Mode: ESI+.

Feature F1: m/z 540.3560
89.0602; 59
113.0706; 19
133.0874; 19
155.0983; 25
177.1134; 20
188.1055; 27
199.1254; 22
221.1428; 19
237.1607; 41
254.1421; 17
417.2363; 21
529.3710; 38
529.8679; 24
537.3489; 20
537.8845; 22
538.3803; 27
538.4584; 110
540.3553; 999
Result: Low-mass fragments fit 113.0706 C5H9N2O+, 89.0602 C4H9O2+. Often a marker: 89.0602 (polyethylene glycol unit); isomers are possible. No formula scored well. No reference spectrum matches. Retention time: 451 s.

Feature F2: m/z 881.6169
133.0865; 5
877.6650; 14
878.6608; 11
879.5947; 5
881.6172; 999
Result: Ion formula probably C44H90NaO15+. Another ion of the same compound would help confirm this. Retention time: 453 s.

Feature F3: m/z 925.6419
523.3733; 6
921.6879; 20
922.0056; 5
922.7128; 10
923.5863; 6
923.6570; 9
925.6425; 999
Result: Ion formula probably C46H94NaO16+. Another ion of the same compound would help confirm this. Retention time: 453 s.

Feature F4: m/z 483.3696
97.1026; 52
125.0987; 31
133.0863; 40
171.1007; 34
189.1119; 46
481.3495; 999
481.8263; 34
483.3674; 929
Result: Ion formula probably C28H51O6+. This scan alone may not settle the call. Retention time: 455 s.

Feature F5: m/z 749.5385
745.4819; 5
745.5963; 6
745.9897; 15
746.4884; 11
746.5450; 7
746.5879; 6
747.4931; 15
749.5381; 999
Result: Ion formula probably C38H78NaO12+. Another ion of the same compound would help confirm this. Retention time: 456 s.

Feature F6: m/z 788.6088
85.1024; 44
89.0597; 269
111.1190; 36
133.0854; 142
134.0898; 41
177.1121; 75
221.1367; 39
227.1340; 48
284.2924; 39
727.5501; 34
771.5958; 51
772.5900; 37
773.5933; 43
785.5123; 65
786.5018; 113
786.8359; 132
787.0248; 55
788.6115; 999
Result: C40H86NO13+; most likely C40H82O13 as [M+NH4]+. No structure assigned. Retention time: 456 s.

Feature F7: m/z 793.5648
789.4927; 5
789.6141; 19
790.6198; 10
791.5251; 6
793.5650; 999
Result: Ion formula probably C40H82NaO13+. Another ion of the same compound would help confirm this. Retention time: 457 s.

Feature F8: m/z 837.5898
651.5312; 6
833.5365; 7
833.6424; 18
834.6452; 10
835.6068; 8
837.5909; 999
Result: Ion formula probably C42H86NaO14+. Another ion of the same compound would help confirm this. Retention time: 457 s.

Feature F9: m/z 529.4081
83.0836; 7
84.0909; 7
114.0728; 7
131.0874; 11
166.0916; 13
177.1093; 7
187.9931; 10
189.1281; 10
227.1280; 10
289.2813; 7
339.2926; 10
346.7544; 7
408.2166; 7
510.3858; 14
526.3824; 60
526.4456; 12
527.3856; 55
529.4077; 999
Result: Ion formula probably C28H58NaO7+. Another ion of the same compound would help confirm this. Retention time: 457 s.

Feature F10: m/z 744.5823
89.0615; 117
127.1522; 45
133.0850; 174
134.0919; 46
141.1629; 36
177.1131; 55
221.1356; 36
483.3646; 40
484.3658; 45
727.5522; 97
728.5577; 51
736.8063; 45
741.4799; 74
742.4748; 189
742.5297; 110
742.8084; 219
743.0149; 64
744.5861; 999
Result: Ion formula probably C38H82NO12+. Retention time: 457 s.

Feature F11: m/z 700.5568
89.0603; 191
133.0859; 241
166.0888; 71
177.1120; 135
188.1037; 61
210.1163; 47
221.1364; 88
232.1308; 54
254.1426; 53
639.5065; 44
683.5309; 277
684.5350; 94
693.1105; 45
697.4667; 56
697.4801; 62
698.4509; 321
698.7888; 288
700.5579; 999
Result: Ion formula probably C36H78NO11+. Retention time: 459 s.

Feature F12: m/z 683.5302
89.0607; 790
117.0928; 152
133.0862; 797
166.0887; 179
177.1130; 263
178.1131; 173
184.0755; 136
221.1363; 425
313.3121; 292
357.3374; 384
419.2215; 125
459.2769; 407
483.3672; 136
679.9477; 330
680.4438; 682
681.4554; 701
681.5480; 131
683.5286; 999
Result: Ion formula probably C36H75O11+. This scan alone may not settle the call. Retention time: 460 s.

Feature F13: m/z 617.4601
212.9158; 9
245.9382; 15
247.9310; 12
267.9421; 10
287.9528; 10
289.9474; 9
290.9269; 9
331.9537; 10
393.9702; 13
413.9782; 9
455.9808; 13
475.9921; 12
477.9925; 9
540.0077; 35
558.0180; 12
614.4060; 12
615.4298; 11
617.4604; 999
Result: Ion formula probably C32H66NaO9+. Another ion of the same compound would help confirm this. Retention time: 460 s.

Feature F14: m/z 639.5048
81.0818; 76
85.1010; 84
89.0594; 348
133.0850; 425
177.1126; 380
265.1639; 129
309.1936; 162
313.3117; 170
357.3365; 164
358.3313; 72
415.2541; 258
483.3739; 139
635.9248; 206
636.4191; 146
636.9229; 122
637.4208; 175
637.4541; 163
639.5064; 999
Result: C34H71O10+; most likely C34H70O10 as [M+H]+. No structure assigned. Retention time: 460 s.

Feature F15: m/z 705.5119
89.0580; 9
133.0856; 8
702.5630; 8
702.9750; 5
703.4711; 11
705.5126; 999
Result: Ion formula probably C36H74NaO11+. Another ion of the same compound would help confirm this. Retention time: 461 s.

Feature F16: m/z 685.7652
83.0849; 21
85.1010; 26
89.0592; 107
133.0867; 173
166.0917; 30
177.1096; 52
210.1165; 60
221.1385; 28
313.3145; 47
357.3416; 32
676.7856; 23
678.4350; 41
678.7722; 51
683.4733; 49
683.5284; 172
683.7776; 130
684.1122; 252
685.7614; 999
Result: Low-mass fragments fit 89.0592 C4H9O2+, 85.1010 C6H13+, 83.0849 C6H11+. Often a marker: 89.0592 (polyethylene glycol unit); isomers are possible. No formula scored well. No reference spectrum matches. Retention time: 461 s.

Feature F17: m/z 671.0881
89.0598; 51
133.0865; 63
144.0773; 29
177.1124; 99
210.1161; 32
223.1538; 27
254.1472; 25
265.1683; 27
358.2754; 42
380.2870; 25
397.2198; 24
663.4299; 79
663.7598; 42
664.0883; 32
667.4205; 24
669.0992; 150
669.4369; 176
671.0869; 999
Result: Low-mass fragments fit 89.0598 C4H9O2+. Often a marker: 89.0598 (polyethylene glycol unit); isomers are possible. No formula scored well. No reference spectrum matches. Retention time: 463 s.

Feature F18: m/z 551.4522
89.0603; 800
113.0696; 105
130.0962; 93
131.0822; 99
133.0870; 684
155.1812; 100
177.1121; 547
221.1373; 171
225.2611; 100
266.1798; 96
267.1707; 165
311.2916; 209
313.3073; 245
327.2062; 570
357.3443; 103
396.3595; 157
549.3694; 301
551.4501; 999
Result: The ion is C30H63O8+. This scan alone may not settle the call. Retention time: 463 s.

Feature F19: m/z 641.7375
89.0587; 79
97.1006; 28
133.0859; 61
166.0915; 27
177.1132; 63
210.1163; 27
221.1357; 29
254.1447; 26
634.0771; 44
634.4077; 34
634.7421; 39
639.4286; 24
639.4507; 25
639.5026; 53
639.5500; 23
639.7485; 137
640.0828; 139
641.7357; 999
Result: Low-mass fragments fit 97.1006 C7H13+. No formula scored well. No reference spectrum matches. Retention time: 464 s.

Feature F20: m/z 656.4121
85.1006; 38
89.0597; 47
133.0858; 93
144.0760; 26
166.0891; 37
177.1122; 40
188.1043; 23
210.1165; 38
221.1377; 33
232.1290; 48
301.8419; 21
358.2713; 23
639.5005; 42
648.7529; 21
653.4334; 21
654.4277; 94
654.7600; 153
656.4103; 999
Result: Low-mass fragments fit 144.0760 C5H10N3O2+, 89.0597 C4H9O2+, 85.1006 C6H13+. Often a marker: 89.0597 (polyethylene glycol unit); isomers are possible. No formula scored well. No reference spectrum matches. Retention time: 464 s.

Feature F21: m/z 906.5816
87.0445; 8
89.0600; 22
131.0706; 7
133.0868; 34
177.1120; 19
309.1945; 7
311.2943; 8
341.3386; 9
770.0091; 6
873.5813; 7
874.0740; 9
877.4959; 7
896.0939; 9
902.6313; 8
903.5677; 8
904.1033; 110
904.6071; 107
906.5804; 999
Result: Low-mass fragments fit 131.0706 C6H11O3+, 89.0600 C4H9O2+, 87.0445 C4H7O2+. Often a marker: 89.0600 (polyethylene glycol unit); isomers are possible. No formula scored well. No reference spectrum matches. Retention time: 466 s.

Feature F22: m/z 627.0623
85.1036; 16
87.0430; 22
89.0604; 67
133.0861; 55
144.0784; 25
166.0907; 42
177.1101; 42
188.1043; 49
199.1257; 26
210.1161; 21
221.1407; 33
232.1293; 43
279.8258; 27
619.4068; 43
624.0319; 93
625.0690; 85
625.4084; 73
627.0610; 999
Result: Low-mass fragments fit 89.0604 C4H9O2+. Often a marker: 89.0604 (polyethylene glycol unit); isomers are possible. No formula scored well. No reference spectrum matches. Retention time: 466 s.

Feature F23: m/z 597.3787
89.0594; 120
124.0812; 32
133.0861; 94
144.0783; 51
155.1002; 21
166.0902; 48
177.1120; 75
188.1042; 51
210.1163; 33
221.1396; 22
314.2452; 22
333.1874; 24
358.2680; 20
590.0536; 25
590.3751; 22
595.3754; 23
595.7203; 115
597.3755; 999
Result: Low-mass fragments fit 89.0594 C4H9O2+. Often a marker: 89.0594 (polyethylene glycol unit); isomers are possible. No formula scored well. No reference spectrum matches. Retention time: 466 s.

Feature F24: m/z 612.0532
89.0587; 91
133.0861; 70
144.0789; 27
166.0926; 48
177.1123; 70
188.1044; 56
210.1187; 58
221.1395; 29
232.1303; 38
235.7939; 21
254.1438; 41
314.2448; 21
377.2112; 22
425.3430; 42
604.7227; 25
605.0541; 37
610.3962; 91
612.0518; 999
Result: No formula scored well. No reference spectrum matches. Retention time: 466 s.

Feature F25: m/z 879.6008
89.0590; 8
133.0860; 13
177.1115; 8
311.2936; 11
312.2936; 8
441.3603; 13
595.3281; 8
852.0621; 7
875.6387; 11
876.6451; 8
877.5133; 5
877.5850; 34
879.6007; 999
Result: Ion formula probably C44H88NaO15+. Another ion of the same compound would help confirm this. Retention time: 468 s.
